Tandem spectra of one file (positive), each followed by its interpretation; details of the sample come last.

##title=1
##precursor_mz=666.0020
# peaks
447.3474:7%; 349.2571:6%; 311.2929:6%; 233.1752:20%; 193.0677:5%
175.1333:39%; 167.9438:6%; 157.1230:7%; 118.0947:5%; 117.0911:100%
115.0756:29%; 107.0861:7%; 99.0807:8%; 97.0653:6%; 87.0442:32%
Low-mass fragments fit 157.1230 C9H17O2+, 117.0911 C6H13O2+, 115.0756 C6H11O2+, 107.0861 C8H11+, 99.0807 C6H11O+, 97.0653 C6H9O+, 87.0442 C4H7O2+. tR 704 s.

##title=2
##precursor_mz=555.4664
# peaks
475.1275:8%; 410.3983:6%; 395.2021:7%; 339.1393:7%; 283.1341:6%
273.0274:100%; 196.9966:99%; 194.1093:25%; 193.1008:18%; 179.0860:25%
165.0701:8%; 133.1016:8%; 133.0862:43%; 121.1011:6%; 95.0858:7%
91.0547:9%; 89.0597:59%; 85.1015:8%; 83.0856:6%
Best ion formula, uncertain: C29H64NO8+. The selected precursor is its M+1 isotope peak. tR 695 s.

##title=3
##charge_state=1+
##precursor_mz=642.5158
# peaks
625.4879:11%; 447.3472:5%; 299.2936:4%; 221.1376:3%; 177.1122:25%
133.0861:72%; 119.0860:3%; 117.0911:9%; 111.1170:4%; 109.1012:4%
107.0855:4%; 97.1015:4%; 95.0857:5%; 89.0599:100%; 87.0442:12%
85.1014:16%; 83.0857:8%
[M+NH4]+ of C33H68O10; a weak lead is CCCCCCCCCCCCCCCOCCOCCOCCOCCOCCOCCOCCOCCOCCO or something close to it. Class: Organooxygen compounds. tR 692 s.
Structure candidates for C33H68O10 [M+NH4]+, most likely first: 0.50 CCCCCCCCCCCCCCCOCCOCCOCCOCCOCCOCCOCCOCCOCCO | 0.50 other
Peaks: 625.4879 C33H69O10+ (NH3 lost) | 177.1122 C8H17O4+ | 133.0861 C6H13O3+ | 117.0911 C6H13O2+ | 107.0855 C8H11+ | 95.0857 C7H11+ | 89.0599 C4H9O2+ | 87.0442 C4H7O2+ | 85.1014 C6H13+ | 83.0857 C6H11+

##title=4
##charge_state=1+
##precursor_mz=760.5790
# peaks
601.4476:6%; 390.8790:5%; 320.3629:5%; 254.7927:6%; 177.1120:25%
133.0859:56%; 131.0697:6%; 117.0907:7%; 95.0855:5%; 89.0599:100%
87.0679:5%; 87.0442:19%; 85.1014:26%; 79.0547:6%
[M+NH4]+ of C38H78O13; a weak lead is CCCCCCCCCCCCCCOCCOCCOCCOCCOCCOCCOCCOCCOCCOCCOCCOCCO or something close to it. Class: Organooxygen compounds. tR 675 s.
Peaks: 177.1120 C8H17O4+ | 133.0859 C6H13O3+ | 131.0697 C6H11O3+ | 117.0907 C6H13O2+ | 95.0855 C7H11+ | 89.0599 C4H9O2+ | 87.0442 C4H7O2+ | 85.1014 C6H13+ | 79.0547 C6H7+

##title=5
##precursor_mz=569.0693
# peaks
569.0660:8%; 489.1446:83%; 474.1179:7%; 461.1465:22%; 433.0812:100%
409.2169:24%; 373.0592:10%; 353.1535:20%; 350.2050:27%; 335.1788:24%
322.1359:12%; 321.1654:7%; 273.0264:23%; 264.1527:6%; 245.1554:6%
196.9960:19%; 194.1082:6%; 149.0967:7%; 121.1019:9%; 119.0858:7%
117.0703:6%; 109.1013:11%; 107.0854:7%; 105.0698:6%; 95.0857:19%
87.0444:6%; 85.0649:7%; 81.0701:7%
Low-mass fragments fit 149.0967 C10H13O+, 119.0858 C9H11+, 117.0703 C9H9+, 109.1013 C8H13+, 107.0854 C8H11+, 105.0698 C8H9+, 95.0857 C7H11+, 87.0444 C4H7O2+, 85.0649 C5H9O+, 81.0701 C6H9+. tR 673 s.

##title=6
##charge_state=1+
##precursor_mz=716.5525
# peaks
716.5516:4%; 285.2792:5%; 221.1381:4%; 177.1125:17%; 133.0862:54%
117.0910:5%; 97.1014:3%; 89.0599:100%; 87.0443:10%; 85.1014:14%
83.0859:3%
[M+NH4]+ of C36H74O12; a weak lead is CCCCCCCCCCCCCCOCCOCCOCCOCCOCCOCCOCCOCCOCCOCCOCCO or something close to it. Class: Organooxygen compounds. tR 676 s.
Structure candidates for C36H74O12 [M+NH4]+, most likely first: 0.69 CCCCCCCCCCCCCCOCCOCCOCCOCCOCCOCCOCCOCCOCCOCCOCCO | 0.31 other
Peaks: 716.5516 C36H78NO12+ (precursor) | 285.2792 C18H37O2+ | 177.1125 C8H17O4+ | 133.0862 C6H13O3+ | 117.0910 C6H13O2+ | 89.0599 C4H9O2+ | 87.0443 C4H7O2+ | 85.1014 C6H13+

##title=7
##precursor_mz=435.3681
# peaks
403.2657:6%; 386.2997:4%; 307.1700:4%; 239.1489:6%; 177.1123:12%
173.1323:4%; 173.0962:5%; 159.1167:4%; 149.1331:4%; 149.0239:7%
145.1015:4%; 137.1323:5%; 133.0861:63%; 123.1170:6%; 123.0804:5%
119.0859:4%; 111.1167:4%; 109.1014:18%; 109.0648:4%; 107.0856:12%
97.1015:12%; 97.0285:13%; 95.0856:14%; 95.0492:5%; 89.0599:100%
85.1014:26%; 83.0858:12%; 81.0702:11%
[M+H]+ of C24H50O6; a weak lead is CCCCCCCCCCCCCCOCCOCCOCCOCCOCCO or something close to it. Class: Organooxygen compounds. tR 681 s.
Structure candidates for C24H50O6 [M+H]+, most likely first: 0.50 CCCCCCCCCCCCCCOCCOCCOCCOCCOCCO | 0.50 other
Peaks: 239.1489 C10H23O6+ (C14H28 lost) | 137.1323 C10H17+ | 123.1170 C9H15+ | 123.0804 C8H11O+ | 119.0859 C9H11+ | 111.1167 C8H15+ | 109.1014 C8H13+ | 109.0648 C7H9O+ | 107.0856 C8H11+ | 97.1015 C7H13+ | 97.0285 C5H5O2+ | 95.0856 C7H11+ | 95.0492 C6H7O+ | 85.1014 C6H13+ | 83.0858 C6H11+ | 81.0702 C6H9+

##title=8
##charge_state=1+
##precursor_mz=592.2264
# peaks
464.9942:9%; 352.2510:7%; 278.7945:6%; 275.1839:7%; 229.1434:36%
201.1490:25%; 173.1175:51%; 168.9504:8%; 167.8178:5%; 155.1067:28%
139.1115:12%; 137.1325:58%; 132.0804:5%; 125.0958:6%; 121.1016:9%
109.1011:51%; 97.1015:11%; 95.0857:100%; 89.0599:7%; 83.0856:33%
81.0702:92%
Low-mass fragments fit 173.1175 C9H17O3+, 155.1067 C9H15O2+, 139.1115 C9H15O+, 137.1325 C10H17+, 121.1016 C9H13+, 109.1011 C8H13+, 97.1015 C7H13+, 95.0857 C7H11+, 89.0599 C4H9O2+, 83.0856 C6H11+, 81.0702 C6H9+. tR 701 s.

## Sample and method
Source given for the study: environmental samples
Acquired on: Q-Exactive
Preparation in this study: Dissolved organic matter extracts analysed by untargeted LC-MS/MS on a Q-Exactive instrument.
Method: Q-Exactive LC-MS/MS
Material: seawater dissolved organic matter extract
Title: DOM Scripps Pier - 02162016
MassIVE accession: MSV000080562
